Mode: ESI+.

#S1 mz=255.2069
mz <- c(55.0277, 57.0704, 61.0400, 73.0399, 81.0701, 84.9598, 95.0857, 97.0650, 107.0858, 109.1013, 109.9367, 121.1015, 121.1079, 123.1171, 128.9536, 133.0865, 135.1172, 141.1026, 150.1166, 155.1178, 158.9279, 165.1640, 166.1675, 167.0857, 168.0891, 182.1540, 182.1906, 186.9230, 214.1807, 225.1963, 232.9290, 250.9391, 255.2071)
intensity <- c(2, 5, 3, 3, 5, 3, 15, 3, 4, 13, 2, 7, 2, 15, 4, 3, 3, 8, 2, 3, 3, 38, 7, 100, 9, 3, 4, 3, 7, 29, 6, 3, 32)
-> Tentative composition C14H27N2O2+. A better scan would help confirm this. Observed at 222 s.
Annotated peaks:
  57.0704 C4H9+
  81.0701 C6H9+
  95.0857 C7H11+
  109.1013 C8H13+
  121.1015 C9H13+
  123.1171 C9H15+
  141.1026 C7H13N2O+
  165.1640 C12H21+
  182.1906 C12H24N+
  214.1807 C12H24NO2+
  225.1963 C13H25N2O+
  255.2071 C14H27N2O2+ (precursor)

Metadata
Organism: Homo sapiens
Mass spectrometer: Q Exactive
Material: serum
Study: U19 T1000 Serum Untargeted Metabolomics
Tags: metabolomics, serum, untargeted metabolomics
